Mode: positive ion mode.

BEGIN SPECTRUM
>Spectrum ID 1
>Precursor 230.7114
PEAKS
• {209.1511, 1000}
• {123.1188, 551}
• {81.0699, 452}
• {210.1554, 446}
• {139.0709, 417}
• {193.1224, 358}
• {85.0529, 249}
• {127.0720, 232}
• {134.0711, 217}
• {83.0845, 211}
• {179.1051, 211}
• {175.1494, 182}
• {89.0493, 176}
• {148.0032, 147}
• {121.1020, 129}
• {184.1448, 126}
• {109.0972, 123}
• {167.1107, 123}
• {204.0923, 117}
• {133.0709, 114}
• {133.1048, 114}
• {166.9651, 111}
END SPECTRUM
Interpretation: Not annotated. Retention time: 2.5 min.

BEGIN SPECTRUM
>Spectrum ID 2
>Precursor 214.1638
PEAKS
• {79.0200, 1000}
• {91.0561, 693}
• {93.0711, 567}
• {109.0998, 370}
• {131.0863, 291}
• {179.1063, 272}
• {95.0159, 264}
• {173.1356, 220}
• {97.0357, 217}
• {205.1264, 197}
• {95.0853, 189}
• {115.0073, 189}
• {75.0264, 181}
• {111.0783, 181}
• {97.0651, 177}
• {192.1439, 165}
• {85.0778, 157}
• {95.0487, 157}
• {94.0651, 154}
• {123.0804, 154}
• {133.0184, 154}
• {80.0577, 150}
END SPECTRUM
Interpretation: No confident match or formula. Retention time: 2.5 min.

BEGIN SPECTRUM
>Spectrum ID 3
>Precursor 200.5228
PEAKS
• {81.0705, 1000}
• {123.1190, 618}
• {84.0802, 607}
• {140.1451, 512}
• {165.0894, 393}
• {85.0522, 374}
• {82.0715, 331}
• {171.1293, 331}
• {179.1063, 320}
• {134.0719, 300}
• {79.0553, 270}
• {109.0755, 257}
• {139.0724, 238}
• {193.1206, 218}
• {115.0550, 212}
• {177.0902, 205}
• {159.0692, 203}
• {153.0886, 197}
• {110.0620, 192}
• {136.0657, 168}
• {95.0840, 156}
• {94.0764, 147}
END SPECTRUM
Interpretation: Not annotated. Retention time: 2.6 min.

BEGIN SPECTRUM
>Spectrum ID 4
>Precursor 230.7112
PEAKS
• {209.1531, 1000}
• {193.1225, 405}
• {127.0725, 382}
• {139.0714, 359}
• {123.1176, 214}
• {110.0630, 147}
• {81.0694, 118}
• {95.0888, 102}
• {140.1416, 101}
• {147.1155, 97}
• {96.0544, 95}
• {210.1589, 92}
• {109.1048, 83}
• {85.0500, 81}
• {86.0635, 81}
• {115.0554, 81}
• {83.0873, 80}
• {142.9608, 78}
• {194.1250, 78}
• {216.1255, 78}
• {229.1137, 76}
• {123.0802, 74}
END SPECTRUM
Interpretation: Unassigned. Retention time: 2.6 min.

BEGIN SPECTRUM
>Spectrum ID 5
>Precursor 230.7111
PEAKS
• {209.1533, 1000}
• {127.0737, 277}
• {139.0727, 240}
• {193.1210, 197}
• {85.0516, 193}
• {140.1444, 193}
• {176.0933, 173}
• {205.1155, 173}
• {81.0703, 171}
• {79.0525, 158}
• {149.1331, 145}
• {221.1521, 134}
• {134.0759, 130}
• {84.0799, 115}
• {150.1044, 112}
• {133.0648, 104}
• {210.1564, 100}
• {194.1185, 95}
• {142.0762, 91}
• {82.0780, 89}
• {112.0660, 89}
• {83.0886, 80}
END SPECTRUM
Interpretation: No confident match or formula. Retention time: 2.6 min.

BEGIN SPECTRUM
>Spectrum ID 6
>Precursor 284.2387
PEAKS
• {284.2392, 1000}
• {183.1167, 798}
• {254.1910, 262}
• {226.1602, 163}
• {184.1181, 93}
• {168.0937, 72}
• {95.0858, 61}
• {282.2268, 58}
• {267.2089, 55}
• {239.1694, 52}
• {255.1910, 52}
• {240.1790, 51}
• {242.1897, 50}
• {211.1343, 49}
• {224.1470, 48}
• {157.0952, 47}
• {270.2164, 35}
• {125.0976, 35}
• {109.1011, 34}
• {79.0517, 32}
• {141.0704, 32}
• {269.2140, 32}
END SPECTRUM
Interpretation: Tentative composition C20H30N+. Retention time: 2.6 min.
Assigned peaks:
- 95.0858 C7H11+
- 109.1011 C8H13+
- 141.0704 C11H9+
- 183.1167 C14H15+
- 226.1602 C16H20N+ (loss of C4H10)
- 242.1897 C17H24N+ (loss of C3H6)
- 254.1910 C18H24N+ (loss of C2H6)
- 267.2089 C20H27+ (loss of NH3)
- 284.2392 C20H30N+ (precursor)

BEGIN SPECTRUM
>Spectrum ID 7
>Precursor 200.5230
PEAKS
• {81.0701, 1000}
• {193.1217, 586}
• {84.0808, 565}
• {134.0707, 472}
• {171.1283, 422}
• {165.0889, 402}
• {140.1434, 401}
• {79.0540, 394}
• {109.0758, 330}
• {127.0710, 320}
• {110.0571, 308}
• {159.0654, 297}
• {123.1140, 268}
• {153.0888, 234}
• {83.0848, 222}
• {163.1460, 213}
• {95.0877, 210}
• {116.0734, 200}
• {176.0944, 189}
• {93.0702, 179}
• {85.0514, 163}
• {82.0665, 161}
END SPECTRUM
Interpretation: Unknown. Retention time: 2.6 min.

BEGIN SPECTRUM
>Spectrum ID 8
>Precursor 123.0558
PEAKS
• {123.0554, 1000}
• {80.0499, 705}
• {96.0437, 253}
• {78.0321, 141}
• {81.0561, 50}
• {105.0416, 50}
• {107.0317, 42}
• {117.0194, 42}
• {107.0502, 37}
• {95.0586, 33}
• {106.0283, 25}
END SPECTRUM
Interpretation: Likely Nicotinamide, NC(=O)c1cccnc1 (C6H6N2O, [M+H]+). Class: Pyridines and derivatives. Retention time: 2.6 min.
Assigned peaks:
- 80.0499 C5H6N+ (loss of HNCO)
- 96.0437 C5H6NO+ (loss of HCN)
- 123.0554 C6H7N2O+ (precursor)
Ranked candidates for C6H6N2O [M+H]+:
- Nicotinamide, NC(=O)c1cccnc1 (90%)
- something else (10%)

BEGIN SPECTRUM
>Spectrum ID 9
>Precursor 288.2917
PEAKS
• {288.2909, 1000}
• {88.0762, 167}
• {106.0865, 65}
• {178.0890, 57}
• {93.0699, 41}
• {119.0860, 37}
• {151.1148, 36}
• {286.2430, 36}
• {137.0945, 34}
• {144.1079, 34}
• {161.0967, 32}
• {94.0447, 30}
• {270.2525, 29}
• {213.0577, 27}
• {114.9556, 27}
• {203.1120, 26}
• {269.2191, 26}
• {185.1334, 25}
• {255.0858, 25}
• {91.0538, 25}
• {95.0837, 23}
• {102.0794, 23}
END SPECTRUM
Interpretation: Tentative composition C17H38NO2+. Retention time: 2.6 min.

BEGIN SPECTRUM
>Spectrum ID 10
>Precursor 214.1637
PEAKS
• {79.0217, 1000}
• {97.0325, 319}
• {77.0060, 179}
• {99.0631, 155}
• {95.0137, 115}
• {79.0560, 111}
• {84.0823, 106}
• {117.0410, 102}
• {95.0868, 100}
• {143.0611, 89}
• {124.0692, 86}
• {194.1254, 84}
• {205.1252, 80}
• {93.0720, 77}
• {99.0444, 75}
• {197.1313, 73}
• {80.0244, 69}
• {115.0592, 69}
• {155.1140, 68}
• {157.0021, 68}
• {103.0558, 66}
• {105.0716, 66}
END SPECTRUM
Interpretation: Low-mass fragments fit 95.0868 C7H11+, 84.0823 C5H10N+. Retention time: 2.6 min.

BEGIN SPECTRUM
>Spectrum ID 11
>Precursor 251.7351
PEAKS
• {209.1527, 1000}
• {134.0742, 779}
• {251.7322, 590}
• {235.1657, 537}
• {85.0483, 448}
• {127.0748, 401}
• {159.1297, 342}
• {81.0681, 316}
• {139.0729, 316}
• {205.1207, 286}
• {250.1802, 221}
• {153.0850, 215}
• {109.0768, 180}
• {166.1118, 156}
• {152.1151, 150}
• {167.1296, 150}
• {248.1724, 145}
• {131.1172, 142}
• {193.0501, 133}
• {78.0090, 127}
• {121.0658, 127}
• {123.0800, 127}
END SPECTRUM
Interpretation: No confident match or formula. Retention time: 2.6 min.

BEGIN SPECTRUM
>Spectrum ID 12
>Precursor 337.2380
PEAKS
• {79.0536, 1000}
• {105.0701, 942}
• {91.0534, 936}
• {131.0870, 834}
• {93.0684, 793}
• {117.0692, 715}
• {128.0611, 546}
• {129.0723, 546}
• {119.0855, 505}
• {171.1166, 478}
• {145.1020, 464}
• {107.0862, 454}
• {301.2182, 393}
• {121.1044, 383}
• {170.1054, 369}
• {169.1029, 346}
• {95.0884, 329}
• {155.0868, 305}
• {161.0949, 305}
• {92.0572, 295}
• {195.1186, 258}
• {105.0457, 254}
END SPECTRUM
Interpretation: C20H33O4+; most likely C20H32O4 as [M+H]+. No structure assigned. Retention time: 2.6 min.
Assigned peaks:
- 79.0536 C6H7+
- 91.0534 C7H7+
- 105.0701 C8H9+
- 107.0862 C8H11+
- 117.0692 C9H9+
- 119.0855 C9H11+
- 131.0870 C10H11+
- 145.1020 C11H13+
- 155.0868 C12H11+
- 169.1029 C13H13+
- 171.1166 C13H15+
- 301.2182 C20H29O2+ (loss of 2 H2O)
Ranked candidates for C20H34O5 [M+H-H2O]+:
- 13,14-dihydro-15-keto Prostaglandin D1, CCCCCC(=O)CCC1C(=O)CC(O)C1CCCCCCC(=O)O (5%)
- something else (95%)

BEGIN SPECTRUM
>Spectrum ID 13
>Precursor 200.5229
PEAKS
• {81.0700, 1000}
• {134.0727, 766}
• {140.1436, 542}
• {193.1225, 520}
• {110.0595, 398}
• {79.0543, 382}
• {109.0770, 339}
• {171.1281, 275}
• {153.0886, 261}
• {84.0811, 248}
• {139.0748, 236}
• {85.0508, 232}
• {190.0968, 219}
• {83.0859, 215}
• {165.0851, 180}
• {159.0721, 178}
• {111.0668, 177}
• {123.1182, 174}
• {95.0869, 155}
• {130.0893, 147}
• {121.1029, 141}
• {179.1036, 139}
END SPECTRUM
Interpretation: Not annotated. Retention time: 2.6 min.

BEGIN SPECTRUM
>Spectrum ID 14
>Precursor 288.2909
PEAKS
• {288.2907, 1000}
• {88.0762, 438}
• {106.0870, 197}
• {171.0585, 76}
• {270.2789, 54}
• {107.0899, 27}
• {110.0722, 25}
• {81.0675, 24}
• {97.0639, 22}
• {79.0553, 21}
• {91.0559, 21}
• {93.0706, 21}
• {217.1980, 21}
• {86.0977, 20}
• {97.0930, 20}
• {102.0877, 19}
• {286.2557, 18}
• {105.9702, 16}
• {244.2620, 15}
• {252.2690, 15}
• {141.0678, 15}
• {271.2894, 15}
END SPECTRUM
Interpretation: Tentative composition C17H38NO2+. Retention time: 2.6 min.
Assigned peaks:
- 79.0553 C6H7+
- 86.0977 C5H12N+
- 88.0762 C4H10NO+
- 93.0706 C7H9+
- 97.0639 C6H9O+
- 106.0870 C4H12NO2+
- 270.2789 C17H36NO+ (loss of H2O)
- 288.2907 C17H38NO2+ (precursor)
Ranked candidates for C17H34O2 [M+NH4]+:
- FA 17:0, CCCCCCCCCCCCCCCCC(=O)O (26%)
- Methyl hexadecanoate, CCCCCCCCCCCCCCCC(=O)OC (5%)
- something else (69%)

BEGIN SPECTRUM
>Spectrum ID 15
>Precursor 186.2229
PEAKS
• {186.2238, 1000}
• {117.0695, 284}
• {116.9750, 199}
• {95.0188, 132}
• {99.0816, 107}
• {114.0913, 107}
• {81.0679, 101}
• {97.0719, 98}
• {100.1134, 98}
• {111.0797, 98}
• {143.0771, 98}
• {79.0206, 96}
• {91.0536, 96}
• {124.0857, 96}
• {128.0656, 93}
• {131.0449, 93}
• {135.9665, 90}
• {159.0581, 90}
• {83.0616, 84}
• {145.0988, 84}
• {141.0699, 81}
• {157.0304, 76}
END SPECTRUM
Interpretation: Low-mass fragments fit 100.1134 C6H14N+. Retention time: 2.7 min.

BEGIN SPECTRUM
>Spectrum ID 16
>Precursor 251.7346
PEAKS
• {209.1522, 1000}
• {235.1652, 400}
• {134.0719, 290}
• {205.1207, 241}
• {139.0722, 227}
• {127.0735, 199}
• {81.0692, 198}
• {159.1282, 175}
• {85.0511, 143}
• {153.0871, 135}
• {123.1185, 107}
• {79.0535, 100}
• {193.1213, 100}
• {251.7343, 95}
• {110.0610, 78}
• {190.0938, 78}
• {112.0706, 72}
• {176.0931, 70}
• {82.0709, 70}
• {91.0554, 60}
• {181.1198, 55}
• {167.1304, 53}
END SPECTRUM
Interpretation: Unassigned. Retention time: 2.7 min.

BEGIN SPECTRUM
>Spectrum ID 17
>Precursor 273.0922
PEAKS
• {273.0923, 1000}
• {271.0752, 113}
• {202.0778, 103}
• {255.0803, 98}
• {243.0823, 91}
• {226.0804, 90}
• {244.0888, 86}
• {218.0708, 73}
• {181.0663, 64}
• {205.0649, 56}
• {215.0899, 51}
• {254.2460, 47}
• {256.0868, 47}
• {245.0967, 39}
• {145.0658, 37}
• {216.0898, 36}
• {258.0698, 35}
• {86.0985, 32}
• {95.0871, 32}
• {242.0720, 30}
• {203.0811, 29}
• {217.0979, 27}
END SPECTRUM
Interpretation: The ion is C19H13O2+. Retention time: 2.7 min.

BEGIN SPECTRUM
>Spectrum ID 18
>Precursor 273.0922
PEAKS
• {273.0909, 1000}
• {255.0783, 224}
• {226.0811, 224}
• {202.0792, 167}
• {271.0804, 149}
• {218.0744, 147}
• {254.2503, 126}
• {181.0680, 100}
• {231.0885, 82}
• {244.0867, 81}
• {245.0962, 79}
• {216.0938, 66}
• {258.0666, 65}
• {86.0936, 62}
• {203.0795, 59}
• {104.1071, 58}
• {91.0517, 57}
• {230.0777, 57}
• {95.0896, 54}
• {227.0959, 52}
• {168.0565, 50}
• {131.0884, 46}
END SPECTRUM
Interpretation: Tentative composition C19H13O2+. A better scan would help confirm this. Retention time: 2.7 min.

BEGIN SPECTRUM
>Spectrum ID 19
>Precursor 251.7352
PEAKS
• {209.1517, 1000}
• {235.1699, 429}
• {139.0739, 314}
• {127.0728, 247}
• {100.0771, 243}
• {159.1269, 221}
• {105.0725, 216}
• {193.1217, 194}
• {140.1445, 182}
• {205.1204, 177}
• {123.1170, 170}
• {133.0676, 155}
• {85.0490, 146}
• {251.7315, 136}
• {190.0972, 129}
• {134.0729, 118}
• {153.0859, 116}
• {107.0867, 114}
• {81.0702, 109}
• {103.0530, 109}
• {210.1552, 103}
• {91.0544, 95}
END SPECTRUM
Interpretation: No confident match or formula. Retention time: 2.7 min.

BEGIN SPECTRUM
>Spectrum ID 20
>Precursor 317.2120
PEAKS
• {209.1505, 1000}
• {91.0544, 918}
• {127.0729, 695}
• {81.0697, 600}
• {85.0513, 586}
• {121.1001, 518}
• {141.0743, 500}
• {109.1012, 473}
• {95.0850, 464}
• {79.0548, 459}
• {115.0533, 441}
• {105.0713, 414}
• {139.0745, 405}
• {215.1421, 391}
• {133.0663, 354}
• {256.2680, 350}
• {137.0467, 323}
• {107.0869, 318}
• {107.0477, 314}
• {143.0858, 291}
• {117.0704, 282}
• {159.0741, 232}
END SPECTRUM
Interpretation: Tentative composition C20H29O3+. Retention time: 2.7 min.

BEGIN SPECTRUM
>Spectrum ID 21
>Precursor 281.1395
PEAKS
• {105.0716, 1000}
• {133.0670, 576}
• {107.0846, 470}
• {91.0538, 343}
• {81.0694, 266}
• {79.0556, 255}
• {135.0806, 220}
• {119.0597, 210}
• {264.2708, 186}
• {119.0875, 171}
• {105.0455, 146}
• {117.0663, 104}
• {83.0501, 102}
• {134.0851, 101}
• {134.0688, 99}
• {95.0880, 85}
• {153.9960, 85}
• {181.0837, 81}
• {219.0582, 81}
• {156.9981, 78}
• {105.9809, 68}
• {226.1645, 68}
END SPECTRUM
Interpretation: Tentative composition C15H21O5+. Retention time: 2.8 min.
Assigned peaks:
- 79.0556 C6H7+
- 81.0694 C6H9+
- 83.0501 C5H7O+
- 91.0538 C7H7+
- 105.0716 C8H9+
- 107.0846 C8H11+
- 119.0875 C9H11+
- 135.0806 C9H11O+

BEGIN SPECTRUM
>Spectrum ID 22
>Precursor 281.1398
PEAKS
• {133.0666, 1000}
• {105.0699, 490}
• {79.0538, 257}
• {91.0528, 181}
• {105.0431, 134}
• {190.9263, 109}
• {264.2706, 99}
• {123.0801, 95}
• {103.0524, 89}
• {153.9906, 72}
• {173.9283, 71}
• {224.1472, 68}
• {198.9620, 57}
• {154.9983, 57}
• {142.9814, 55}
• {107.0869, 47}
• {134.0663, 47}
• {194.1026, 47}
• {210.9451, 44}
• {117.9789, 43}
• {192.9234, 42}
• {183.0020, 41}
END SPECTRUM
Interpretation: C15H21O5+; most likely C15H20O5 as [M+H]+. No structure assigned. Retention time: 2.9 min.
Assigned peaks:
- 79.0538 C6H7+
- 105.0699 C8H9+
- 107.0869 C8H11+
- 123.0801 C8H11O+
- 133.0666 C9H9O+

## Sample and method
Organism or sample type: Mus musculus
Mass spectrometer: maXis
Study: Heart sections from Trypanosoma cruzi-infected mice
